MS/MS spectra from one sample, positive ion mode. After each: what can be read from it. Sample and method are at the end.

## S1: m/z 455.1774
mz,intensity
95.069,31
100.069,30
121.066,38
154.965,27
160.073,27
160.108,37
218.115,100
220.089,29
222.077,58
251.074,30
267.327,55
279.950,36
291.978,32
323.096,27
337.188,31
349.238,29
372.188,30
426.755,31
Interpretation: Tentatively COC(=O)c1cc(NC(=O)CN2CCc3cc4c(cc3C2)OCCCO4)cc(C(=O)OC)c1 (C24H26N2O7, [M+H]+). This scan alone may not settle the call. Estimated probability 0.54. Elutes at 4.1 min.
Assigned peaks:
  251.074 C16H11O3+
  222.077 C11H12NO4+
  121.066 C8H9O+
Ranked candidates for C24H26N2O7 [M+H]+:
  COC(=O)c1cc(NC(=O)CN2CCc3cc4c(cc3C2)OCCCO4)cc(C(=O)OC)c1: 54%
  not listed: 46%

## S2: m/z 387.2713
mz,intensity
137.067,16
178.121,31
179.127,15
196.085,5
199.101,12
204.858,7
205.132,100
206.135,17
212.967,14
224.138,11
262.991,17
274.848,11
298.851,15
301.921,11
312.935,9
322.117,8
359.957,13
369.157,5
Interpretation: Tentative composition C20H36N4NaO2+. This scan alone may not settle the call. Estimated probability 0.88. Elutes at 3.8 min.
Assigned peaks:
  137.067 C5H10N2NaO+

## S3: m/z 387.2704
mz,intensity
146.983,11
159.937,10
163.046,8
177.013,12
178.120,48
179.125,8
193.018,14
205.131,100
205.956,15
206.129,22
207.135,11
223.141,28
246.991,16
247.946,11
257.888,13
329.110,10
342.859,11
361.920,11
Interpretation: Tentative composition C20H36N4NaO2+. This scan alone may not settle the call. Estimated probability 0.64. Elutes at 3.9 min.
Assigned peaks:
  223.141 C10H20N2NaO2+
  205.131 C10H18N2NaO+
  178.120 C9H17NNaO+

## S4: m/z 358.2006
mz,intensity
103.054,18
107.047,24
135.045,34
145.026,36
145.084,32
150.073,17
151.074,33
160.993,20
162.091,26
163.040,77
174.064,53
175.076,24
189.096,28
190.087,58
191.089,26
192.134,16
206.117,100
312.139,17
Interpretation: Ion formula C21H28NO4+; adduct and structure open. Elutes at 3.7 min.

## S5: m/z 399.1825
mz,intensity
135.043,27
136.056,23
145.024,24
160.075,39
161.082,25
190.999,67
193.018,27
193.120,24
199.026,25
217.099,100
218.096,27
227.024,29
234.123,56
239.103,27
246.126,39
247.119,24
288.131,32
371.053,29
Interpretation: [M+H]+ of C21H23FN4O3; probably O=C(CCNC(=O)N1CC2CC(C1)c1cccc(=O)n1C2)Nc1ccc(F)cc1 or a near isomer. Estimated probability 0.73. Elutes at 3.9 min.
Assigned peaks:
  136.056 C8H7FN+
Ranked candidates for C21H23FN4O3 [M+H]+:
  O=C(CCNC(=O)N1CC2CC(C1)c1cccc(=O)n1C2)Nc1ccc(F)cc1: 43%
  not listed: 57%

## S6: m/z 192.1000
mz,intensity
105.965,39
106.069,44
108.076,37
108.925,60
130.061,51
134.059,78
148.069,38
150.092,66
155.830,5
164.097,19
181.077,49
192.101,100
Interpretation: Tentative composition C11H14NO2+. Some main peaks are unassigned, so the spectrum may be mixed. Elutes at 3.3 min.

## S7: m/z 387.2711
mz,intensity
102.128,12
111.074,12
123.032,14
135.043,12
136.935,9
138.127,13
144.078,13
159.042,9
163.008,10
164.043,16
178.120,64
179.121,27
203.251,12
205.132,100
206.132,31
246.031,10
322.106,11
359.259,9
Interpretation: Tentative composition C20H36N4NaO2+. This scan alone may not settle the call. Estimated probability 0.89. Elutes at 3.9 min.
Assigned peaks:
  178.120 C9H17NNaO+
  164.043 C5H7N3NaO2+
  159.042 C8H8NaO2+
  102.128 C6H16N+

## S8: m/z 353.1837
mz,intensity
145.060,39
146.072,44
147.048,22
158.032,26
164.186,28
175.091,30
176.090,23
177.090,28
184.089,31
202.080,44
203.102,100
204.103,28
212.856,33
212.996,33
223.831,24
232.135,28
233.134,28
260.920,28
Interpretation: Tentative composition C21H25N2O3+. Some main peaks are unassigned, so the spectrum may be mixed. Elutes at 4.0 min.

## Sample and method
Mass spectrometer: maXis
Study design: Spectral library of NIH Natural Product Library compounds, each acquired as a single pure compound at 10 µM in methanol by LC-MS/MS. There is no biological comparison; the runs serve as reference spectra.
Run type: standard
Material: natural product library compound MLS001140934
Method: Bruker maXis qTOF, positive ESI, C18 reversed phase LC-MS/MS
Dataset: NIH Natural Products Library
Accession: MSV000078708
